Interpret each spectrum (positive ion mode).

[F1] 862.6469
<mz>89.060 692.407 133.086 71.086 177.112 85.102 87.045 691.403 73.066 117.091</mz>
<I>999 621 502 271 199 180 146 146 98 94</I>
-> Ion C43H92NO15+, likely [M+NH4]+ of C43H88O15; structure open. Collision energy 27.5.
Assigned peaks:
  m/z 177.112 C8H17O4+
  m/z 133.086 C6H13O3+
  m/z 117.091 C6H13O2+
  m/z 89.060 C4H9O2+
  m/z 87.045 C4H7O2+
  m/z 85.102 C6H13+
  m/z 73.066 C4H9O+
  m/z 71.086 C5H11+
Chance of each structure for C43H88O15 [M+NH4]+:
  CCCCCCCCCCCCCCCOCCOCCOCCOCCOCCOCCOCCOCCOCCOCCOCCOCCOCCOCCO, p=30%
  something else, p=70%

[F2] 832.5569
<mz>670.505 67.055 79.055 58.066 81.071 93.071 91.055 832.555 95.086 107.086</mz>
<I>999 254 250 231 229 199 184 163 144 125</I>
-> Mass differences fit C6H10O5 to 670.505. By mass alone: 107.086 C8H11+, 95.086 C7H11+, 91.055 C7H7+. Often a marker: 91.055 (benzyl or tropylium); isomers are possible. Collision energy 27.5.

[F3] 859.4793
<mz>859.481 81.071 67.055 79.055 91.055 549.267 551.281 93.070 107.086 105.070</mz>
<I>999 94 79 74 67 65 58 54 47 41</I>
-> Ion formula probably C45H72NaO14+. Collision energy 27.5.
Assigned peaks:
  m/z 859.481 precursor
  m/z 549.267 C27H42NaO10+
  m/z 107.086 C8H11+
  m/z 105.070 C8H9+
  m/z 93.070 C7H9+
  m/z 91.055 C7H7+
  m/z 81.071 C6H9+
  m/z 79.055 C6H7+
  m/z 67.055 C5H7+

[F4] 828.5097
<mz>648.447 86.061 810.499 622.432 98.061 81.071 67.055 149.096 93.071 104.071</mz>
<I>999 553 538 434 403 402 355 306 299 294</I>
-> Mass differences fit H2O to 810.499, C6H12O6 to 648.447. By mass alone: 149.096 C10H13O+, 104.071 C4H10NO2+, 98.061 C5H8NO+, 93.071 C7H9+. Collision energy 27.5.

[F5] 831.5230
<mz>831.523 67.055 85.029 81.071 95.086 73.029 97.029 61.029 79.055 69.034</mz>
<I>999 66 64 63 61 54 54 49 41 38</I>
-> By mass alone: 97.029 C5H5O2+, 95.086 C7H11+. Collision energy 27.5.

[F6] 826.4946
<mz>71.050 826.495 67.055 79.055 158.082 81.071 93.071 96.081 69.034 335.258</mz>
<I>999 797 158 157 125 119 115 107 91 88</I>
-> By mass alone: 158.082 C7H12NO3+, 96.081 C6H10N+, 93.071 C7H9+. Collision energy 27.5.

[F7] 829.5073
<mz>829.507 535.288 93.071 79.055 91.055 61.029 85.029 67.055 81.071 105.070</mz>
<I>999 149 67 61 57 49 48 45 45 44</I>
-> By mass alone: 105.070 C8H9+, 93.071 C7H9+, 91.055 C7H7+. Often a marker: 91.055 (benzyl or tropylium); isomers are possible. Collision energy 27.5.

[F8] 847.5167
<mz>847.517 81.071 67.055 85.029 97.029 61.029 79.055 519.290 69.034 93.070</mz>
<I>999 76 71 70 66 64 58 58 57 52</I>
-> By mass alone: 97.029 C5H5O2+, 93.070 C7H9+. Collision energy 27.5.

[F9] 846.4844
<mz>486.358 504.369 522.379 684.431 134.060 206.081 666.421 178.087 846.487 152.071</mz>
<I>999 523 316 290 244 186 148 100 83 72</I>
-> Ion formula probably C42H72NO16+. Collision energy 27.5.
Assigned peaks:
  m/z 846.487 precursor
  m/z 666.421 C36H60NO10+ (C6H12O6 lost)
  m/z 522.379 C30H52NO6+
  m/z 504.369 C30H50NO5+
  m/z 486.358 C30H48NO4+
  m/z 206.081 C11H12NO3+
  m/z 178.087 C10H12NO2+
  m/z 152.071 C8H10NO2+
  m/z 134.060 C8H8NO+

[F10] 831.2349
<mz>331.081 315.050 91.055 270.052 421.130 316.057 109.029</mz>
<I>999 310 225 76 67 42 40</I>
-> Ion C39H43O20+, likely [M]+ of C39H43O20; structure open. Collision energy 27.5.
Assigned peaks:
  m/z 421.130 C24H21O7+
  m/z 331.081 C17H15O7+
  m/z 315.050 C16H11O7+
  m/z 109.029 C6H5O2+
  m/z 91.055 C7H7+

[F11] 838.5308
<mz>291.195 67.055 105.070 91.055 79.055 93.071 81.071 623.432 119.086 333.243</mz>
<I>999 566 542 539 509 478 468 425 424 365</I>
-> Ion formula probably C45H76NO13+. Collision energy 27.5.
Assigned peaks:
  m/z 333.243 C21H33O3+
  m/z 291.195 C18H27O3+
  m/z 119.086 C9H11+
  m/z 105.070 C8H9+
  m/z 93.071 C7H9+
  m/z 91.055 C7H7+
  m/z 81.071 C6H9+
  m/z 79.055 C6H7+
  m/z 67.055 C5H7+

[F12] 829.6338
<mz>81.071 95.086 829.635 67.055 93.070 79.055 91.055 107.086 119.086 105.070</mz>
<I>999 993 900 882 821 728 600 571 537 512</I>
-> By mass alone: 119.086 C9H11+, 107.086 C8H11+, 105.070 C8H9+, 95.086 C7H11+, 93.070 C7H9+. Collision energy 27.5.

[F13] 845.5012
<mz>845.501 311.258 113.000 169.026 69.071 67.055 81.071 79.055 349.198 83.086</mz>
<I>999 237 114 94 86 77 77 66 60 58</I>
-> Unassigned. Collision energy 27.5.

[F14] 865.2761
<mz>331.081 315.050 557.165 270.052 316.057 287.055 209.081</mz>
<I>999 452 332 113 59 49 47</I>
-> Ion formula probably C40H49O21+. Collision energy 27.5.
Assigned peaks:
  m/z 557.165 C28H29O12+
  m/z 331.081 C17H15O7+
  m/z 315.050 C16H11O7+
  m/z 287.055 C15H11O6+
  m/z 270.052 C15H10O5+•
  m/z 209.081 C11H13O4+

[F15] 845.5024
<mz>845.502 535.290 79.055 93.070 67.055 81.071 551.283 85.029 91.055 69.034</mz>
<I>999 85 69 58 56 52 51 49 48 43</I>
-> By mass alone: 93.070 C7H9+, 91.055 C7H7+. Often a marker: 91.055 (benzyl or tropylium); isomers are possible. Collision energy 27.5.

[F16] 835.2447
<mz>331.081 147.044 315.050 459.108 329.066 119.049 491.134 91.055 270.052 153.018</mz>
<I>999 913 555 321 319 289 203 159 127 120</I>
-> Ion formula probably C42H43O18+. Collision energy 27.5.
Assigned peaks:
  m/z 491.134 C27H23O9+
  m/z 459.108 C26H19O8+
  m/z 331.081 C17H15O7+
  m/z 329.066 C17H13O7+
  m/z 315.050 C16H11O7+
  m/z 270.052 C15H10O5+•
  m/z 153.018 C7H5O4+
  m/z 147.044 C9H7O2+
  m/z 119.049 C8H7O+
  m/z 91.055 C7H7+

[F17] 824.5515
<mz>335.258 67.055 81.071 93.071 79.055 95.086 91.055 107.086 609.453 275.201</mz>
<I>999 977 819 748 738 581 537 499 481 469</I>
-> By mass alone: 107.086 C8H11+, 95.086 C7H11+, 93.071 C7H9+, 91.055 C7H7+. Often a marker: 91.055 (benzyl or tropylium); isomers are possible. Collision energy 27.5.

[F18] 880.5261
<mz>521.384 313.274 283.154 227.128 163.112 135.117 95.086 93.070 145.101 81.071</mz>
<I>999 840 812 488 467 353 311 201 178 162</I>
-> Ion C43H78NO17+, likely [M+NH4]+ of C43H74O17; structure open. Collision energy 27.5.
Assigned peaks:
  m/z 521.384 C31H53O6+
  m/z 313.274 C19H37O3+
  m/z 283.154 C15H23O5+
  m/z 227.128 C12H19O4+
  m/z 163.112 C11H15O+
  m/z 145.101 C11H13+
  m/z 135.117 C10H15+
  m/z 95.086 C7H11+
  m/z 93.070 C7H9+
  m/z 81.071 C6H9+

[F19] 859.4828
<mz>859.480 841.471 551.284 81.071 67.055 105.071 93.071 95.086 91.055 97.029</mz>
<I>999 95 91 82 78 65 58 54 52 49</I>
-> By mass alone: 97.029 C5H5O2+, 81.071 C6H9+. Collision energy 27.5.

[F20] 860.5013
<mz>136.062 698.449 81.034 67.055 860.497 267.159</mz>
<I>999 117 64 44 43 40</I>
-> Mass differences fit C6H10O5 to 698.449. By mass alone: 136.062 C5H6N5+. Often a marker: 136.062 (protonated adenine); isomers are possible. Collision energy 27.5.

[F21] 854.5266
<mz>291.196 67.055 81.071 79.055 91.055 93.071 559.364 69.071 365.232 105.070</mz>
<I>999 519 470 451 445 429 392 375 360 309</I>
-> By mass alone: 105.070 C8H9+, 93.071 C7H9+. Collision energy 27.5.

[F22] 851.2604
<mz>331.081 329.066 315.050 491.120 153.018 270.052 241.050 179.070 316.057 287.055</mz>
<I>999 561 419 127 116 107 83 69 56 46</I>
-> Ion C39H47O21+, likely [M+H]+ of C39H46O21; structure open. Likely class: Flavonoids. Collision energy 27.5.
Assigned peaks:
  m/z 491.120 C23H23O12+
  m/z 331.081 C17H15O7+
  m/z 329.066 C17H13O7+
  m/z 315.050 C16H11O7+
  m/z 287.055 C15H11O6+
  m/z 270.052 C15H10O5+•
  m/z 241.050 C14H9O4+
  m/z 179.070 C10H11O3+
  m/z 153.018 C7H5O4+

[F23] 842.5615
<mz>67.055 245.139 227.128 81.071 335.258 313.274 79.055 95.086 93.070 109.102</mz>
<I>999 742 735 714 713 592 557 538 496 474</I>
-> By mass alone: 109.102 C8H13+, 95.086 C7H11+, 93.070 C7H9+. Collision energy 27.5.

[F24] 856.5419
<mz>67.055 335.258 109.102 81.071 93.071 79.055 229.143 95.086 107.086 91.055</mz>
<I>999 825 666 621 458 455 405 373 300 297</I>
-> By mass alone: 109.102 C8H13+, 107.086 C8H11+, 95.086 C7H11+, 93.071 C7H9+, 91.055 C7H7+. Often a marker: 91.055 (benzyl or tropylium); isomers are possible. Collision energy 27.5.

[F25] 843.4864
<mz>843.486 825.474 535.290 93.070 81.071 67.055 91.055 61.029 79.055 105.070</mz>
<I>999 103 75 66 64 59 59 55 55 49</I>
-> By mass alone: 105.070 C8H9+, 93.070 C7H9+, 91.055 C7H7+. Often a marker: 91.055 (benzyl or tropylium); isomers are possible. Collision energy 27.5.

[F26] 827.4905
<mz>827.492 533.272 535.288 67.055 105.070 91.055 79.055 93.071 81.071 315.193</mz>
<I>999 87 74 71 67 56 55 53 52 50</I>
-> By mass alone: 105.070 C8H9+, 93.071 C7H9+, 91.055 C7H7+, 79.055 C6H7+. Often a marker: 91.055 (benzyl or tropylium); isomers are possible. Collision energy 27.5.

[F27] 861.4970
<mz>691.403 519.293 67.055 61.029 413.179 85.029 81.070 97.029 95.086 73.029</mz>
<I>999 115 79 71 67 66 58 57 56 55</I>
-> By mass alone: 97.029 C5H5O2+, 95.086 C7H11+, 81.070 C6H9+, 73.029 C3H5O2+. Collision energy 27.5.

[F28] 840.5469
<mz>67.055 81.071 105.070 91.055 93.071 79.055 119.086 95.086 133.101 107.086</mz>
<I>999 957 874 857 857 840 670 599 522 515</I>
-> By mass alone: 133.101 C10H13+, 119.086 C9H11+, 107.086 C8H11+, 105.070 C8H9+, 95.086 C7H11+, 93.071 C7H9+, 91.055 C7H7+. Often a marker: 91.055 (benzyl or tropylium); isomers are possible. Collision energy 27.5.

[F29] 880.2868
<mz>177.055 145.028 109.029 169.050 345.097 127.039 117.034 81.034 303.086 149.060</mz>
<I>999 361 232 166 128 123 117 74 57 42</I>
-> Tentatively COc1cc(C=CC(=O)OCC2OC(COC(C)=O)(OC3OC(COC(C)=O)C(O)C(OC(C)=O)C3OC(C)=O)C(OC(=O)C=Cc3ccc(O)c(OC)c3)C2O)ccc1O or a related isomer (C40H46O21, [M+NH4]+). Likely class: Carboxylic acids and derivatives. Collision energy 27.5.
Assigned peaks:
  m/z 345.097 C18H17O7+
  m/z 303.086 C16H15O6+
  m/z 177.055 C10H9O3+
  m/z 169.050 C8H9O4+
  m/z 149.060 C9H9O2+
  m/z 145.028 C9H5O2+
  m/z 127.039 C6H7O3+
  m/z 117.034 C8H5O+
  m/z 109.029 C6H5O2+
  m/z 81.034 C5H5O+
Chance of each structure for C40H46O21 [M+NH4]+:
  COc1cc(C=CC(=O)OCC2OC(COC(C)=O)(OC3OC(COC(C)=O)C(OC(C)=O)C(O)C3OC(C)=O)C(OC(=O)C=Cc3ccc(O)c(OC)c3)C2O)ccc1O, p=30%
  COc1cc(C=CC(=O)OCC2OC(COC(C)=O)(OC3OC(COC(C)=O)C(O)C(OC(C)=O)C3OC(C)=O)C(OC(=O)C=Cc3ccc(O)c(OC)c3)C2O)ccc1O, p=19%
  COc1cc(C=CC(=O)OCC2OC(COC(C)=O)(OC3OC(COC(C)=O)C(OC(C)=O)C(OC(C)=O)C3O)C(OC(=O)C=Cc3ccc(O)c(OC)c3)C2O)ccc1O, p=9%
  something else, p=42%

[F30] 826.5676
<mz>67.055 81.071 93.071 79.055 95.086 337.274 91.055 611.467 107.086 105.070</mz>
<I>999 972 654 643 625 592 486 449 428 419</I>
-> By mass alone: 107.086 C8H11+, 105.070 C8H9+, 95.086 C7H11+, 91.055 C7H7+. Often a marker: 91.055 (benzyl or tropylium); isomers are possible. Collision energy 27.5.

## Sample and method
Source given for the study: Phyllostachys edulis
MS platform: Q Exactive
Study: Reference metabolome of Phyllostachys edulis, several tissues, redundant spectra removed
